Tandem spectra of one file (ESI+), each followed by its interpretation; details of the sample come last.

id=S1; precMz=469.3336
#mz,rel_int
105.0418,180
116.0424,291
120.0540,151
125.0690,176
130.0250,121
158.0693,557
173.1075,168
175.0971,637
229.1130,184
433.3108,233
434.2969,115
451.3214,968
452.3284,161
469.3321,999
Best ion formula, uncertain: C30H45O4+. Retention 221 s.

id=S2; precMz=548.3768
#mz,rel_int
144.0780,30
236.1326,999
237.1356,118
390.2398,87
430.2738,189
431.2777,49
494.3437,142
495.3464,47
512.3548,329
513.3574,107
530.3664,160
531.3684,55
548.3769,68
Losses from the precursor: H2O to 530.3664, 2 H2O to 512.3548, 3 H2O to 494.3437. Retention 206 s.

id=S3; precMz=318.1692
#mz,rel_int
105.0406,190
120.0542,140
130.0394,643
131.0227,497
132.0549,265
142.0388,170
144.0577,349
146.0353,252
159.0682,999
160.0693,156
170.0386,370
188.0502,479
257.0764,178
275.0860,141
Best ion formula, uncertain: C18H24NO4+. This scan alone may not settle the call. Much of the strong signal is not assigned to this ion. Retention 171 s.

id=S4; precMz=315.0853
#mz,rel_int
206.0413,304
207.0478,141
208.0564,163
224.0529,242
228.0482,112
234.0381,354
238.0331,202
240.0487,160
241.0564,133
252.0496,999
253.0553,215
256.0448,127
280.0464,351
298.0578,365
Losses from the precursor: NH3 to 298.0578, H2O + NH3 to 280.0464. Retention 159 s.

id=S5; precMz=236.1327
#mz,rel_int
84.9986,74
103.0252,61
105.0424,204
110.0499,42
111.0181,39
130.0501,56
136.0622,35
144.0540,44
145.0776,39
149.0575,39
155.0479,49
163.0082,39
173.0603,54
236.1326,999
No confident match or formula. Retention 203 s.

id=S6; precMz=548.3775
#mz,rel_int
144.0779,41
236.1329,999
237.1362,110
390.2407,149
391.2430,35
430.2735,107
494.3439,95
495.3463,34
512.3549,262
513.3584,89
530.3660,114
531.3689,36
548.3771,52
Losses from the precursor: H2O to 530.3660, 2 H2O to 512.3549. Retention 208 s.

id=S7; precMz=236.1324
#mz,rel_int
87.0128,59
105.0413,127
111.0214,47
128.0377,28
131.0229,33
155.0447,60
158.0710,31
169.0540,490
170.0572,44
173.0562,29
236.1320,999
Unknown. Retention 207 s.

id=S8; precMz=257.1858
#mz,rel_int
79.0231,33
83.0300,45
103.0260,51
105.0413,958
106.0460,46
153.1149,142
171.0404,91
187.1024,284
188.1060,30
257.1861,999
Ranked ion formulas (unconfirmed): C13H25N2O3+ 0.25. Retention 219 s.

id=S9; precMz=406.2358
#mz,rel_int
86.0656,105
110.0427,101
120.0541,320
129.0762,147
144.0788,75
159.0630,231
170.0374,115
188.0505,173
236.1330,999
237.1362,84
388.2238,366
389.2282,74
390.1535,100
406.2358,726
Losses from the precursor: H2O to 388.2238. Retention 175 s.

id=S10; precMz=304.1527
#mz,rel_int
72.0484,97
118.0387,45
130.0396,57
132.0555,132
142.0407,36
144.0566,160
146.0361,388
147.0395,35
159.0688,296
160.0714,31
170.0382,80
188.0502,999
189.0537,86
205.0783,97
By mass alone: 132.0555 C7H6N3+, 130.0396 C7H4N3+. Retention 147 s.

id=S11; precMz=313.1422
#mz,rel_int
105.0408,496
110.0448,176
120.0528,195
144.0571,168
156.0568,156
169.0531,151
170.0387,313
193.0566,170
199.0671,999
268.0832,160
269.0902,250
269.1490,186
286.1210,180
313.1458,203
Losses from the precursor: C2H7N to 268.0832. Retention 184 s.

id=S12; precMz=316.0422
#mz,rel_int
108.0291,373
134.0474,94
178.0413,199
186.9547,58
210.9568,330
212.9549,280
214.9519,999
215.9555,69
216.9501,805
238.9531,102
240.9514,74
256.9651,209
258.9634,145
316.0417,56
Reads as inorganic or metal-containing ion. Retention 152 s.

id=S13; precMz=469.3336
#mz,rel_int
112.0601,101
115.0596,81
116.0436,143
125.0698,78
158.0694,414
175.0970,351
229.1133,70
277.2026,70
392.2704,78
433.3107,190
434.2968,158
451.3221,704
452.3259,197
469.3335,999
Best ion formula, uncertain: C30H45O4+. This scan alone may not settle the call. Retention 219 s.
Assigned peaks: 175.0970 C8H15O4+ | 392.2704 C27H36O2+• | 433.3107 C30H41O2+ loss of 2 H2O | 451.3221 C30H43O3+ loss of H2O | 469.3335 C30H45O4+ (precursor)

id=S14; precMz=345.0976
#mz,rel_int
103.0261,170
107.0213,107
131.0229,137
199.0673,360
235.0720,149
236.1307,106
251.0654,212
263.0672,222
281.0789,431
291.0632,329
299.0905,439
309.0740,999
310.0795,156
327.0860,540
Likely formula C18H16O7 ([M+H]+, ion C18H17O7+). Retention 190 s.

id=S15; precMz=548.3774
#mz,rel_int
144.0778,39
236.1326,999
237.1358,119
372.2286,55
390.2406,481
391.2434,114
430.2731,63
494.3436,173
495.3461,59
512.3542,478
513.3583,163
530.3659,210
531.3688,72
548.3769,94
Losses from the precursor: H2O to 530.3659, 2 H2O to 512.3542, 3 H2O to 494.3436. Retention 211 s.

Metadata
Species named by the depositors: Several mushrooms species
MS platform: impact HD
Run details: material: mushroom fruiting body tissue; extract: methanol; setting: wild collected, mushroom festival, rural
Data set: Mount Pisgah Mushrooms 2019 Samples
Tags: Mushrooms, Mount Pisgah
